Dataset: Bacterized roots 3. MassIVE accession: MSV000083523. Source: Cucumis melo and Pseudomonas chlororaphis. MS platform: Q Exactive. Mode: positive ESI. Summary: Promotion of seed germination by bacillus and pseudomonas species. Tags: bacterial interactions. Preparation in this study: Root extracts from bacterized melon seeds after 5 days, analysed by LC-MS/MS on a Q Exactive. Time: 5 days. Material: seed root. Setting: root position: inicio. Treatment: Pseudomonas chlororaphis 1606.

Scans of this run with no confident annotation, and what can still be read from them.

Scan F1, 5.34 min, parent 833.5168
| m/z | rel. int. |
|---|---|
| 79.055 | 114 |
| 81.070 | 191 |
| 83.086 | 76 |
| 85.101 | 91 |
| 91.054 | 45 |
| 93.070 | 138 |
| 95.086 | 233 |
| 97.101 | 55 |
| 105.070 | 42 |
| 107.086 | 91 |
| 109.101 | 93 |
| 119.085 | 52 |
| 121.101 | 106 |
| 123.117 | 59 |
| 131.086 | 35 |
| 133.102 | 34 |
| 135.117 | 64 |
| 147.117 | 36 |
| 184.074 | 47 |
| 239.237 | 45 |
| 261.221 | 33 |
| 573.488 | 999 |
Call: A weak lead: PI 34:3, C43H77O13P, [M+H]+.
Annotated peaks: 79.055 C6H7+; 81.070 C6H9+; 83.086 C6H11+; 85.101 C6H13+; 91.054 C7H7+; 93.070 C7H9+; 95.086 C7H11+; 97.101 C7H13+; 105.070 C8H9+; 107.086 C8H11+; 109.101 C8H13+; 119.085 C9H11+; 121.101 C9H13+; 123.117 C9H15+; 135.117 C10H15+; 239.237 C16H31O+; 573.488 C37H65O4+

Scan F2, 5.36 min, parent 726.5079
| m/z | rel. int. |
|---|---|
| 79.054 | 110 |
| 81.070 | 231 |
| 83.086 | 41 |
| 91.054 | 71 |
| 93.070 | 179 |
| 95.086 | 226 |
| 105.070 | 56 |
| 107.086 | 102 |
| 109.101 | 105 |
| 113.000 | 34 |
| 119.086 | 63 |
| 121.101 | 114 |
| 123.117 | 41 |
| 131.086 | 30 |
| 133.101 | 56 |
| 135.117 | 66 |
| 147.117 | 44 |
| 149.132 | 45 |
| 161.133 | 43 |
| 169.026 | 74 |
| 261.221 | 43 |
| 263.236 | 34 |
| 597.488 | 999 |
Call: [M+NH4]+ of C40H69O8P; a weak lead is CCC=CCC=CCC=CCCCCCCCC(=O)OC(COC(=O)CCCCCCCC=CCC=CCCCCC)COP(=O)(O)OC or something close to it. Class: Glycerophospholipids.
Ranked candidates for C40H69O8P [M+NH4]+: CCC=CCC=CCC=CCCCCCCCC(=O)OC(COC(=O)CCCCCCCC=CCC=CCCCCC)COP(=O)(O)OC (0.66); CCC=CCC=CCC=CCCCCCCCCCC(=O)OC(COC(=O)CCCCCCCC=CCC=CCCC)COP(=O)(O)OC (0.04); none of these (0.30)
Annotated peaks: 79.054 C6H7+; 81.070 C6H9+; 83.086 C6H11+; 91.054 C7H7+; 93.070 C7H9+; 95.086 C7H11+; 105.070 C8H9+; 107.086 C8H11+; 109.101 C8H13+; 119.086 C9H11+; 121.101 C9H13+; 123.117 C9H15+; 133.101 C10H13+; 135.117 C10H15+; 147.117 C11H15+; 149.132 C11H17+; 161.133 C12H17+; 169.026 C4H10O5P+; 261.221 C18H29O+

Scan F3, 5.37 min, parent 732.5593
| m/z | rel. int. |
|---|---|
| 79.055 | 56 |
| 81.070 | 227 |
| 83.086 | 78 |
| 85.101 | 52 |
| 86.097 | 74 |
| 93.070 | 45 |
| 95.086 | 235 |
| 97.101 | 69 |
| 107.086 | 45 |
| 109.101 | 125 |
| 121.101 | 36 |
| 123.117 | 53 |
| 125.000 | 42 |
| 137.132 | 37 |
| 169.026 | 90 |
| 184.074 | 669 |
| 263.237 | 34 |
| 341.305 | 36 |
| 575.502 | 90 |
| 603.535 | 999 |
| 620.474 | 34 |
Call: Fragments with one fitting formula: 123.117 C9H15+, 109.101 C8H13+, 97.101 C7H13+, 95.086 C7H11+, 86.097 C5H12N+, 85.101 C6H13+, 83.086 C6H11+, 81.070 C6H9+, 79.055 C6H7+. Ranked ion formulas (unconfirmed): C47H74NO5+ 0.08.

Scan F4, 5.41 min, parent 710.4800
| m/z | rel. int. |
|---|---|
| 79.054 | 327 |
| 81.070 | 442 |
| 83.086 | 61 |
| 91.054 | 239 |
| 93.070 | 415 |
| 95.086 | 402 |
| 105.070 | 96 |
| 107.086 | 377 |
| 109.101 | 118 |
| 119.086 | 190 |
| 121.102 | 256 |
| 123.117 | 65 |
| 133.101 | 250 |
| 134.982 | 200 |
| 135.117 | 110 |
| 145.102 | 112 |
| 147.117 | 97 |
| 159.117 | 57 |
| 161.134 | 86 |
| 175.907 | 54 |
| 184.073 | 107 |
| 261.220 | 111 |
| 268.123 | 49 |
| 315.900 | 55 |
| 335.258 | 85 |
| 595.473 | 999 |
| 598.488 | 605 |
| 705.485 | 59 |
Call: Tentative composition C39H69NO8P+. A better scan would help confirm this.
Annotated peaks: 79.054 C6H7+; 81.070 C6H9+; 83.086 C6H11+; 91.054 C7H7+; 93.070 C7H9+; 95.086 C7H11+; 105.070 C8H9+; 107.086 C8H11+; 109.101 C8H13+; 119.086 C9H11+; 121.102 C9H13+; 123.117 C9H15+; 133.101 C10H13+; 135.117 C10H15+; 145.102 C11H13+; 147.117 C11H15+; 159.117 C12H15+; 184.073 C5H15NO4P+; 261.220 C18H29O+; 335.258 C21H35O3+; 595.473 C35H66NO4P+•

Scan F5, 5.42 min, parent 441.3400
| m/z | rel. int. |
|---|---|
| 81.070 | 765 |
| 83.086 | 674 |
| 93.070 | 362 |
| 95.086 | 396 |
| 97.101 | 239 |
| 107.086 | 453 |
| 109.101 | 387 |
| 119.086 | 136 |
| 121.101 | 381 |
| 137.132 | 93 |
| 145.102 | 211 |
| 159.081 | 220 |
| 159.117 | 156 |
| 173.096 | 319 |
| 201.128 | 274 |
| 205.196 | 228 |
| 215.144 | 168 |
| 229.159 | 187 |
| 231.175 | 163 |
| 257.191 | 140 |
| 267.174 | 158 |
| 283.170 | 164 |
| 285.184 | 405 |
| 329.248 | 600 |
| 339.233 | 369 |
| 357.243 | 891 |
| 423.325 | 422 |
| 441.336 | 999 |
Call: Fragments with one fitting formula: 159.117 C12H15+, 145.102 C11H13+, 137.132 C10H17+, 121.101 C9H13+, 119.086 C9H11+, 109.101 C8H13+, 107.086 C8H11+, 97.101 C7H13+, 95.086 C7H11+, 93.070 C7H9+, 83.086 C6H11+, 81.070 C6H9+.

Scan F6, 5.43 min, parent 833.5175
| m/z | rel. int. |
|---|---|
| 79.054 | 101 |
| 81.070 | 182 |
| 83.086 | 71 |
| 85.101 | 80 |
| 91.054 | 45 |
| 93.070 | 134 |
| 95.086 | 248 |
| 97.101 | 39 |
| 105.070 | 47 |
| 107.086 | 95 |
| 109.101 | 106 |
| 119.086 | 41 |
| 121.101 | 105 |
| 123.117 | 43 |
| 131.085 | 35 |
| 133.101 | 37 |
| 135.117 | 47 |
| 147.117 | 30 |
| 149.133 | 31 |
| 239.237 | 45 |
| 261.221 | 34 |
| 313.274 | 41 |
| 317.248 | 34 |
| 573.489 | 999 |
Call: A weak lead: PI 34:3, C43H77O13P, [M+H]+.
Annotated peaks: 79.054 C6H7+; 81.070 C6H9+; 83.086 C6H11+; 85.101 C6H13+; 91.054 C7H7+; 93.070 C7H9+; 95.086 C7H11+; 105.070 C8H9+; 107.086 C8H11+; 109.101 C8H13+; 119.086 C9H11+; 121.101 C9H13+; 123.117 C9H15+; 135.117 C10H15+; 239.237 C16H31O+; 313.274 C19H37O3+; 573.489 C37H65O4+

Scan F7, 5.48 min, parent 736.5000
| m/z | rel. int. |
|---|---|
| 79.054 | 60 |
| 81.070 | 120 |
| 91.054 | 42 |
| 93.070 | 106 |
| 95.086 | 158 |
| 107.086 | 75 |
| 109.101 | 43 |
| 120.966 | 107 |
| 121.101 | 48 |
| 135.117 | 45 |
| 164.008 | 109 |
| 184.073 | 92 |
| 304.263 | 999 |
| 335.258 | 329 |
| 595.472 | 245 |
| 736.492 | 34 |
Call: Ranked ion formulas (unconfirmed): C41H70NO10+ 0.73. If C41H70NO10+: fragments: 595.472 C39H63O4+, 335.258 C21H35O3+, 304.263 C20H34NO+, 135.117 C10H15+, 121.101 C9H13+, 109.101 C8H13+, 107.086 C8H11+, 95.086 C7H11+, 93.070 C7H9+, 91.054 C7H7+, 81.070 C6H9+, 79.054 C6H7+.

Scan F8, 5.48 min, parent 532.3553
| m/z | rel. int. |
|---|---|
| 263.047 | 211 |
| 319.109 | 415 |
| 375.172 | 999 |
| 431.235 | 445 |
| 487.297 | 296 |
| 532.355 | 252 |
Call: Precursor loses C2H7N to 487.297. Ranked ion formulas (unconfirmed): C31H51NO4P+ 0.39.

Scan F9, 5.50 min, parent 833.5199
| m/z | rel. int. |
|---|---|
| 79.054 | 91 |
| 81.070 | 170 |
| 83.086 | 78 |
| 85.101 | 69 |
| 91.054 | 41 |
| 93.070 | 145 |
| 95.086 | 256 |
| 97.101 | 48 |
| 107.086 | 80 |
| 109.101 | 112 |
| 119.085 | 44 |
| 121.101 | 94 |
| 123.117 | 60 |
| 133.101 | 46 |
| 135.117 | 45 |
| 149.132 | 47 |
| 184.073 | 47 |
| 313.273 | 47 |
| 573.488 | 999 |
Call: A weak lead: PI 34:3, C43H77O13P, [M+H]+.
Annotated peaks: 79.054 C6H7+; 81.070 C6H9+; 83.086 C6H11+; 85.101 C6H13+; 91.054 C7H7+; 93.070 C7H9+; 95.086 C7H11+; 97.101 C7H13+; 107.086 C8H11+; 109.101 C8H13+; 119.085 C9H11+; 121.101 C9H13+; 123.117 C9H15+; 133.101 C10H13+; 135.117 C10H15+; 149.132 C11H17+; 313.273 C19H37O3+; 573.488 C37H65O4+

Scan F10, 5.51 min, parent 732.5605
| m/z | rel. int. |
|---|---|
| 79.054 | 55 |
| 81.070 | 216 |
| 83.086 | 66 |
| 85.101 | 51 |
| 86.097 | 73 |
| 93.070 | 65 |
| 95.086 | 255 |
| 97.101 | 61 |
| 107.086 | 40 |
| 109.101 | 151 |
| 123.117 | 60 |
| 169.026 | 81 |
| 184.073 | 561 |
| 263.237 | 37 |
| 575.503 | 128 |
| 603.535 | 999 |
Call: Fragments with one fitting formula: 123.117 C9H15+, 109.101 C8H13+, 97.101 C7H13+, 95.086 C7H11+, 93.070 C7H9+, 86.097 C5H12N+, 85.101 C6H13+, 83.086 C6H11+, 81.070 C6H9+, 79.054 C6H7+.

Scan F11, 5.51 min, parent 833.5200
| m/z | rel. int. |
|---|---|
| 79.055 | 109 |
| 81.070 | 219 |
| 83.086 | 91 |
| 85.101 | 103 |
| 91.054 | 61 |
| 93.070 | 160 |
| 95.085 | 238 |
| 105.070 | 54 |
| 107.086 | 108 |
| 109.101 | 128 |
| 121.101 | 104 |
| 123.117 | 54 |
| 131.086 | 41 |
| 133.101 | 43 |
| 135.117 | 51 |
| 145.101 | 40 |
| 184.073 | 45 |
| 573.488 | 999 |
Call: A weak lead: PI 34:3, C43H77O13P, [M+H]+.
Annotated peaks: 79.055 C6H7+; 81.070 C6H9+; 83.086 C6H11+; 85.101 C6H13+; 91.054 C7H7+; 93.070 C7H9+; 95.085 C7H11+; 105.070 C8H9+; 107.086 C8H11+; 109.101 C8H13+; 121.101 C9H13+; 123.117 C9H15+; 131.086 C10H11+; 133.101 C10H13+; 135.117 C10H15+; 145.101 C11H13+; 573.488 C37H65O4+

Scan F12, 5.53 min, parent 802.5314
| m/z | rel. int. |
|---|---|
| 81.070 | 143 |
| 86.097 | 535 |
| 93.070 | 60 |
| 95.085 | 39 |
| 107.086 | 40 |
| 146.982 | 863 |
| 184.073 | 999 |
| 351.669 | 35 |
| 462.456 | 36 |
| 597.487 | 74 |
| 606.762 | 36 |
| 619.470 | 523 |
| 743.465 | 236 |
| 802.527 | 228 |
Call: Fragments with one fitting formula: 93.070 C7H9+, 86.097 C5H12N+, 81.070 C6H9+.

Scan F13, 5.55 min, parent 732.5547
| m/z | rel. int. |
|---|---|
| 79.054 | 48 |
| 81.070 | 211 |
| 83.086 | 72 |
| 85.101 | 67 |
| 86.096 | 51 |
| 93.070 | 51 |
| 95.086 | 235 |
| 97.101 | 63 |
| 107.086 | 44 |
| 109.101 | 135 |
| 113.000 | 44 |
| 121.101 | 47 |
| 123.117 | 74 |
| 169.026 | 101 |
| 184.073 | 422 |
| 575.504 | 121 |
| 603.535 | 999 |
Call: Ion formula C40H79NO8P+; adduct and structure open. Class: Glycerophospholipids. A better scan would help confirm this.
Annotated peaks: 79.054 C6H7+; 81.070 C6H9+; 83.086 C6H11+; 85.101 C6H13+; 93.070 C7H9+; 95.086 C7H11+; 97.101 C7H13+; 107.086 C8H11+; 109.101 C8H13+; 113.000 CH6O4P+; 121.101 C9H13+; 123.117 C9H15+; 169.026 C4H10O5P+; 184.073 C5H15NO4P+; 575.504 C37H67O4+ (C3H12NO4P lost); 603.535 C39H71O4+ (CH8NO4P lost)

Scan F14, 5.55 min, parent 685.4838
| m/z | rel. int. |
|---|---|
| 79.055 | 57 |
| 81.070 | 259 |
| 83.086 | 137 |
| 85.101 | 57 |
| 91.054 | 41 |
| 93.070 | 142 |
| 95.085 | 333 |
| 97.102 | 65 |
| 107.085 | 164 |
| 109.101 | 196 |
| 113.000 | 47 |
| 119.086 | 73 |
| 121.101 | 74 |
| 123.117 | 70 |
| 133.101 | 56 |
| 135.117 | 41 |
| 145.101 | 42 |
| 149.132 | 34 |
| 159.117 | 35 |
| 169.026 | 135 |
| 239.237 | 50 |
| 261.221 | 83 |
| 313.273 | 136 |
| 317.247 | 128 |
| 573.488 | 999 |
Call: [M+H]+ of C38H69O8P; a weak lead is CCC=CCC=CCC=CCCCCCCCC(=O)OC(COC(=O)CCCCCCCCCCCCCCC)COP(=O)(O)OC or something close to it. Class: Glycerophospholipids.
Ranked candidates for C38H69O8P [M+H]+: CCC=CCC=CCC=CCCCCCCCC(=O)OC(COC(=O)CCCCCCCCCCCCCCC)COP(=O)(O)OC (0.56); CCC=CCC=CCC=CCCCCCCCC(=O)OCC(COP(=O)(O)OC)OC(=O)CCCCCCCCCCCCCCC (in silico) (0.05); none of these (0.39)
Annotated peaks: 79.055 C6H7+; 81.070 C6H9+; 83.086 C6H11+; 85.101 C6H13+; 91.054 C7H7+; 93.070 C7H9+; 95.085 C7H11+; 97.102 C7H13+; 107.085 C8H11+; 109.101 C8H13+; 113.000 CH6O4P+; 119.086 C9H11+; 121.101 C9H13+; 123.117 C9H15+; 133.101 C10H13+; 135.117 C10H15+; 145.101 C11H13+; 169.026 C4H10O5P+; 239.237 C16H31O+; 261.221 C18H29O+; 313.273 C19H37O3+; 317.247 C21H33O2+; 573.488 C37H65O4+ (CH5O4P lost)

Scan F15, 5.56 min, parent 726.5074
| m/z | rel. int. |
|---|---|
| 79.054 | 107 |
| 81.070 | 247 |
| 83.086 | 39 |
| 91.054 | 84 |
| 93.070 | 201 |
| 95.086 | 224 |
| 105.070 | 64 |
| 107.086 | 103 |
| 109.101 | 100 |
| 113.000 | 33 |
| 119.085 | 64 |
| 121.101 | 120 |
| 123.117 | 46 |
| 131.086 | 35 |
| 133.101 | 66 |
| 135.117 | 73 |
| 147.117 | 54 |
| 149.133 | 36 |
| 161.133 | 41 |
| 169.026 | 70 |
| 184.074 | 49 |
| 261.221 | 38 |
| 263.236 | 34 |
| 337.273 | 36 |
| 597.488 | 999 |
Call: [M+NH4]+ of C40H69O8P; a weak lead is CCC=CCC=CCC=CCCCCCCCC(=O)OC(COC(=O)CCCCCCCC=CCC=CCCCCC)COP(=O)(O)OC or something close to it. Class: Glycerophospholipids.
Ranked candidates for C40H69O8P [M+NH4]+: CCC=CCC=CCC=CCCCCCCCC(=O)OC(COC(=O)CCCCCCCC=CCC=CCCCCC)COP(=O)(O)OC (0.66); CCC=CCC=CCC=CCCCCCCCCCC(=O)OC(COC(=O)CCCCCCCC=CCC=CCCC)COP(=O)(O)OC (0.04); none of these (0.30)
Annotated peaks: 79.054 C6H7+; 81.070 C6H9+; 91.054 C7H7+; 93.070 C7H9+; 95.086 C7H11+; 105.070 C8H9+; 107.086 C8H11+; 109.101 C8H13+; 119.085 C9H11+; 121.101 C9H13+; 123.117 C9H15+; 133.101 C10H13+; 135.117 C10H15+; 147.117 C11H15+; 161.133 C12H17+; 169.026 C4H10O5P+; 184.074 C5H15NO4P+

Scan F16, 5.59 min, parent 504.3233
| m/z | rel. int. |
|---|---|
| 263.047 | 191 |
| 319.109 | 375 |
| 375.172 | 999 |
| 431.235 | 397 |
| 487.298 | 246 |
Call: Tentatively CC(C)(C)c1cc2c(c(C(C)(C)C)c1)OP(=O)(O)Oc1c(cc(C(C)(C)C)cc1C(C)(C)C)C2 (C29H43O4P, [M+NH4]+).
Ranked candidates for C29H43O4P [M+NH4]+: CC(C)(C)c1cc2c(c(C(C)(C)C)c1)OP(=O)(O)Oc1c(cc(C(C)(C)C)cc1C(C)(C)C)C2 (0.63); none of these (0.37)
Annotated peaks: 263.047 C13H12O4P+; 319.109 C17H20O4P+ (C12H27N lost); 375.172 C21H28O4P+ (C8H19N lost); 431.235 C25H36O4P+ (C4H11N lost); 487.298 C29H44O4P+ (NH3 lost)

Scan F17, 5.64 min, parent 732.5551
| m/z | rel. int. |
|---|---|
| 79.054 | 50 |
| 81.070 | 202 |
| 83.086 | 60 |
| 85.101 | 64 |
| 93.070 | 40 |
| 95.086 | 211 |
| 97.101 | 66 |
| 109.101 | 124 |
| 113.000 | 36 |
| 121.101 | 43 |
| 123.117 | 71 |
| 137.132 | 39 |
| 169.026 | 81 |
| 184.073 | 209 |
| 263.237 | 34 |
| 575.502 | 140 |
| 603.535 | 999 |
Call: Ion formula C40H79NO8P+; adduct and structure open. Class: Glycerophospholipids. A better scan would help confirm this.
Annotated peaks: 79.054 C6H7+; 81.070 C6H9+; 83.086 C6H11+; 85.101 C6H13+; 95.086 C7H11+; 97.101 C7H13+; 109.101 C8H13+; 121.101 C9H13+; 123.117 C9H15+; 169.026 C4H10O5P+; 184.073 C5H15NO4P+; 575.502 C37H67O4+ (C3H12NO4P lost); 603.535 C39H71O4+ (CH8NO4P lost)

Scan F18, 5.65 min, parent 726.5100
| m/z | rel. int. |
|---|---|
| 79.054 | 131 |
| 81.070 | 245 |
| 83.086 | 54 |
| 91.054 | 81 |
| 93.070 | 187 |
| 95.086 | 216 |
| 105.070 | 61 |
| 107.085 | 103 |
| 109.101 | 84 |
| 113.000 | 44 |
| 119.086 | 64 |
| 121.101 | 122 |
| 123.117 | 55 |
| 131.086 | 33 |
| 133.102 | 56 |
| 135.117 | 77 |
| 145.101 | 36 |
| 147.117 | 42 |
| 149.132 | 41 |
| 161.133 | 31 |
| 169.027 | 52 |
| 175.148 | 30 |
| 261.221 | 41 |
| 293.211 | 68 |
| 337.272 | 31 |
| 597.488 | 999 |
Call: [M+NH4]+ of C40H69O8P; a weak lead is CCC=CCC=CCC=CCCCCCCCC(=O)OC(COC(=O)CCCCCCCC=CCC=CCCCCC)COP(=O)(O)OC or something close to it. Class: Glycerophospholipids.
Ranked candidates for C40H69O8P [M+NH4]+: CCC=CCC=CCC=CCCCCCCCC(=O)OC(COC(=O)CCCCCCCC=CCC=CCCCCC)COP(=O)(O)OC (0.66); CCC=CCC=CCC=CCCCCCCCCCC(=O)OC(COC(=O)CCCCCCCC=CCC=CCCC)COP(=O)(O)OC (0.04); none of these (0.30)
Annotated peaks: 79.054 C6H7+; 81.070 C6H9+; 83.086 C6H11+; 91.054 C7H7+; 93.070 C7H9+; 95.086 C7H11+; 105.070 C8H9+; 107.085 C8H11+; 109.101 C8H13+; 113.000 CH6O4P+; 119.086 C9H11+; 121.101 C9H13+; 123.117 C9H15+; 133.102 C10H13+; 135.117 C10H15+; 147.117 C11H15+; 149.132 C11H17+; 169.027 C4H10O5P+; 261.221 C18H29O+; 293.211 C18H29O3+

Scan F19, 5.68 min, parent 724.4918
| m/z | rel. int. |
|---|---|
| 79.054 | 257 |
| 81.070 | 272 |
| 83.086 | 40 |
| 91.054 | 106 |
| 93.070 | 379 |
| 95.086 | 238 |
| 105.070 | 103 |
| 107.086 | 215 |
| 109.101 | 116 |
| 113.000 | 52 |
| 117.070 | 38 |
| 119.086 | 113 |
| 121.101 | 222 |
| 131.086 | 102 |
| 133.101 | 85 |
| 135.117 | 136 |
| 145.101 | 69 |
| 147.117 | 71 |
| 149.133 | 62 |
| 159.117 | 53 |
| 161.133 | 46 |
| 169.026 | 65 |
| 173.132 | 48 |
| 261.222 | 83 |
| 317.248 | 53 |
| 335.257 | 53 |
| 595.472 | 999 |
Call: Tentative composition C38H72NNaO8P+. This ion alone may not settle the call.
Annotated peaks: 79.054 C6H7+; 81.070 C6H9+; 91.054 C7H7+; 93.070 C7H9+; 95.086 C7H11+; 105.070 C8H9+; 107.086 C8H11+; 109.101 C8H13+; 119.086 C9H11+; 121.101 C9H13+; 131.086 C10H11+; 133.101 C10H13+; 135.117 C10H15+; 145.101 C11H13+; 147.117 C11H15+; 149.133 C11H17+; 159.117 C12H15+; 161.133 C12H17+; 173.132 C13H17+; 261.222 C18H29O+; 317.248 C21H33O2+
